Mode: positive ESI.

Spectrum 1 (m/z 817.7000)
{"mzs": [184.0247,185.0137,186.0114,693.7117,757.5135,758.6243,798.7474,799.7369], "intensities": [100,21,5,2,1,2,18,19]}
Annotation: Ion formula probably C47H96N2O6P+. What was isolated is the M+2 isotope of that ion. Retention time: 3468 s.

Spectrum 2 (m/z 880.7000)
{"mzs": [184.0070,184.9969,186.0215,283.0001,286.9904,567.4420,579.6341,581.6156,593.5532,599.5962,605.6364,607.6467,620.5380,621.5609,695.6696,697.7478,737.7503,738.9306,739.6804,748.7027,749.7379,763.6965,793.5270,795.7726,798.7408,812.7910,821.5980,822.6962,837.6851,862.5422,863.6266], "intensities": [100,25,7,2,2,1,2,1,2,1,1,3,1,11,1,2,4,4,43,2,12,2,5,1,6,1,11,1,2,5,11], "assignment": ["","C7H6O4P+","","","","","","","","","","","","C36H78O5P+","","","","","","","C49H97O4+","","","","","","","","","",""]}
Annotation: Ion formula probably C52H99NO7P+. This scan alone may not settle the call. Retention time: 3472 s.

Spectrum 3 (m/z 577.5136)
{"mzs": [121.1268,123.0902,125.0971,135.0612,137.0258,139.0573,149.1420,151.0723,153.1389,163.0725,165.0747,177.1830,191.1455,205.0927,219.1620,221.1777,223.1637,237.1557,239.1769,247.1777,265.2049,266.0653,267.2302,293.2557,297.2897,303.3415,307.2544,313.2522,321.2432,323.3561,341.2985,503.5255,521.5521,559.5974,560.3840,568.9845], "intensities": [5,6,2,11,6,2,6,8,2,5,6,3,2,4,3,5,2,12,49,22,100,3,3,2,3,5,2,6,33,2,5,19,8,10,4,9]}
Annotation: Ion formula probably C37H69O4+. This scan alone may not settle the call. Retention time: 3477 s.

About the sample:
Source: Homo sapiens
Mass spectrometer: LTQ Orbitrap Velos
Study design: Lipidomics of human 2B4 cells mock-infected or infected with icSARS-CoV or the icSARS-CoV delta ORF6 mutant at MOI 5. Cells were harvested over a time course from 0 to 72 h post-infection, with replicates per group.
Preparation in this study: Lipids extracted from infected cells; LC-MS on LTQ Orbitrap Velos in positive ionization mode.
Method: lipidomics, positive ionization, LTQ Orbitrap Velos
Time: 60 h post-infection
Dose: MOI 5
Strain: 2B4
Material: cells
Treatment: icSARS-CoV infection
Data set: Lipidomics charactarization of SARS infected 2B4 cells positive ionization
Keywords: proteomics
